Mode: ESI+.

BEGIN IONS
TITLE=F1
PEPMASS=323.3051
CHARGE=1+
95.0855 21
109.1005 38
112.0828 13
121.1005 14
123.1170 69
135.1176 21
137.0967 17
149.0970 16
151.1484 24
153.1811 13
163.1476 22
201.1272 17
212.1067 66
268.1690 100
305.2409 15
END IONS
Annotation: Best ion formula, uncertain: C20H39N2O+. This scan alone may not settle the call. It comes off at 18.1 min.

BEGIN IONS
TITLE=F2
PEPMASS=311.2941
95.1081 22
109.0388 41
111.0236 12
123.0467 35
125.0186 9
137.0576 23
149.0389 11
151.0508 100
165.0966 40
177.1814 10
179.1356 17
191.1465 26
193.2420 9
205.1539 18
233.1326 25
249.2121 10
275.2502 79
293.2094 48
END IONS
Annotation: Best ion formula, uncertain: C20H39O2+. Some main peaks are unassigned, so the spectrum may be mixed. It comes off at 18.5 min.

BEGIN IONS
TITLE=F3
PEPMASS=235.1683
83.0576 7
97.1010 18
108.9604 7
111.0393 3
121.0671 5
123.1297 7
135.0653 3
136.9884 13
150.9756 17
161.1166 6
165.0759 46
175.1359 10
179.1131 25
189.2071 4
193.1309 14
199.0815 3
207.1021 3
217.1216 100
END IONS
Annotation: Composition C15H23O2+; not identified further. This scan alone may not settle the call. Some main peaks are unassigned, so the spectrum may be mixed. It comes off at 18.7 min.

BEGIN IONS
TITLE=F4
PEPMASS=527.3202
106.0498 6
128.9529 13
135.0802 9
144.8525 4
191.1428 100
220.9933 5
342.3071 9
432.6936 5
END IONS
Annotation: Fragments with one fitting formula: 135.0802 C9H11O+, 106.0498 C3H8NO3+. It comes off at 18.7 min.

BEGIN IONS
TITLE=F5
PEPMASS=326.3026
98.9750 17
266.1790 6
284.1895 6
284.2946 4
298.3100 100 C19H40NO+
326.3048 43 precursor
END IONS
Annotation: Best ion formula, uncertain: C20H40NO2+. It comes off at 18.9 min.

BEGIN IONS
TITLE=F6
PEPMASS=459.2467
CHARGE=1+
107.9093 1
125.8990 1
146.9817 28 C2H5NaO4P+
176.9908 1
180.1028 1
184.2341 1
228.0604 1
313.2734 19 C19H37O3+
329.2325 1
335.2625 1
403.2034 3
415.2218 3 C19H37NaO6P+
423.0108 1
459.2477 100 precursor
END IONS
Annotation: Tentatively C=COP(=O)(O)OCC(O)COC(=O)CCCCCCCCCCCCCCC or a related isomer (C21H41O7P, [M+Na]+). Class: Glycerophospholipids. It comes off at 19.2 min.
Structure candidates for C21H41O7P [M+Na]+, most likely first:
  C=COP(=O)(O)OCC(O)COC(=O)CCCCCCCCCCCCCCC, p=0.25
  CCCCCCCCCCCCCCCC(=O)OCC(O)COP1(=O)OCCO1 (in silico), p=0.10
  not listed, p=0.65

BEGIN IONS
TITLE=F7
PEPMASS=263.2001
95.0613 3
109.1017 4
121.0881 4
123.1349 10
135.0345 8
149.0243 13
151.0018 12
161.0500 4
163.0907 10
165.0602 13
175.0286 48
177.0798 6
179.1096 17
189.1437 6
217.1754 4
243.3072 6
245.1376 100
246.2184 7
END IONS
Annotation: Composition C17H27O2+; not identified further. This scan alone may not settle the call. Some main peaks are unassigned, so the spectrum may be mixed. It comes off at 19.2 min.

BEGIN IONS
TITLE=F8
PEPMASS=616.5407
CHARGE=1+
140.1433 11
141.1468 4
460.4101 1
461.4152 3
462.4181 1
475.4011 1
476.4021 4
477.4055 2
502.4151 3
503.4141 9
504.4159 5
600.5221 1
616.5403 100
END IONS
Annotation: Reads as inorganic or metal-containing ion. This scan alone may not settle the call. It comes off at 19.3 min.

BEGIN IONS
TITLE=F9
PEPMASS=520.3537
104.1064 3
184.0728 3
254.2476 3
266.2473 6 C17H32NO+
267.1629 9
283.2730 2
285.1727 3
292.1943 3
307.1087 5 C16H20O4P+
363.1714 100 C20H28O4P+
379.7061 2
419.2343 81 C24H36O4P+
460.2577 2
461.2544 10
475.2971 26 C28H44O4P+
502.4578 7
503.4640 3
END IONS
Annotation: [M+NH4]+ of C30H47O4P; best candidate, uncertain: bis(2,4-ditert-butylphenyl) ethyl phosphate, CCOP(=O)(Oc1ccc(C(C)(C)C)cc1C(C)(C)C)Oc1ccc(C(C)(C)C)cc1C(C)(C)C. It comes off at 19.4 min.
Structure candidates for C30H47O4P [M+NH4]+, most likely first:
  bis(2,4-ditert-butylphenyl) ethyl phosphate, CCOP(=O)(Oc1ccc(C(C)(C)C)cc1C(C)(C)C)Oc1ccc(C(C)(C)C)cc1C(C)(C)C, p=0.61
  not listed, p=0.39

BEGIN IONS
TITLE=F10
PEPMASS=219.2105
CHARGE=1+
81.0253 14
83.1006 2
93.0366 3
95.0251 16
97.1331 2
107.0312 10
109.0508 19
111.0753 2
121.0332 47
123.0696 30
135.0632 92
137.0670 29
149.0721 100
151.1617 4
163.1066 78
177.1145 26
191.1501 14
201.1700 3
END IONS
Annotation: Composition C16H27+; not identified further. This scan alone may not settle the call. Some main peaks are unassigned, so the spectrum may be mixed. It comes off at 19.5 min.

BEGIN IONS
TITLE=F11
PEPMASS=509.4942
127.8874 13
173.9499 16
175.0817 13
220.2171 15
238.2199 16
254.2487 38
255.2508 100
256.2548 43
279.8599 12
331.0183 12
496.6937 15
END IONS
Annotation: Best ion formula, uncertain: C32H63N2O2+. What was isolated is the M+2 isotope of that ion. It comes off at 19.6 min.

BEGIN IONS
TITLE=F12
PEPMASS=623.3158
121.1155 1
128.9533 1
136.0314 1
176.9917 3 C3H7NaO5P+
184.0733 6 C9H12O4+•
203.0530 5 C6H12NaO6+
265.0085 15 C6H11NaO8P+
283.0188 34 C6H13NaO9P+
321.1956 1
341.3048 18 C21H41O3+
357.0547 4 C9H19NaO11P+
381.2967 3 C21H42NaO4+
443.2526 41 C21H41NaO6P+
460.2299 1
461.1792 1
461.2639 9 C21H43NaO7P+
605.3069 5 C27H51NaO11P+
623.3162 100 precursor
END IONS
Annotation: Likely the lipid LPI 18:0 (C27H53O12P, [M+Na]+). It comes off at 19.8 min.

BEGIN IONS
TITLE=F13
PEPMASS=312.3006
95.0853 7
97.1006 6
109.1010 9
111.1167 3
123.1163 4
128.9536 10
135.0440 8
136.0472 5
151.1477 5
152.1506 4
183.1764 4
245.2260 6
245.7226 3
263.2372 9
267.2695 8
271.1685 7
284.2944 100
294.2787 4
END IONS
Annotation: Candidate ion formulas, none certain: C18H38N3O+ 0.21. Fragments with one fitting formula: 151.1477 C11H19+, 109.1010 C8H13+, 97.1006 C7H13+, 95.0853 C7H11+. It comes off at 19.8 min.

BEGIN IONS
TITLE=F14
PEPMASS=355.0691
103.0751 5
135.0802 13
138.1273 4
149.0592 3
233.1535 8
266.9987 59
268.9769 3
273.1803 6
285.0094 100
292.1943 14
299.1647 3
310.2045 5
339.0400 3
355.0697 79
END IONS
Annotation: Reads as siloxane background ion. It comes off at 20.2 min.

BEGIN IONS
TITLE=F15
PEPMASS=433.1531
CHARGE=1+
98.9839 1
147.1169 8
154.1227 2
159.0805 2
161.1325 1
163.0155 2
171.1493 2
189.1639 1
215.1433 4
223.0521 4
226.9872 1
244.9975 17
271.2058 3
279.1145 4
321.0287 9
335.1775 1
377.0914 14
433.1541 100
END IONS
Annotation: Neutral losses: C4H8 to 377.0914. Fragments with one fitting formula: 171.1493 C9H19N2O+, 161.1325 C12H17+, 154.1227 C9H16NO+, 147.1169 C11H15+. It comes off at 20.4 min.

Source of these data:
Species: Homo sapiens
Instrument: LTQ Orbitrap Velos
Run details: material: Calu-3 2B4 cells; time: 12 hours; method: lipidomics, positive mode; treatment: MERS-CoV expressing RFP infection
Study: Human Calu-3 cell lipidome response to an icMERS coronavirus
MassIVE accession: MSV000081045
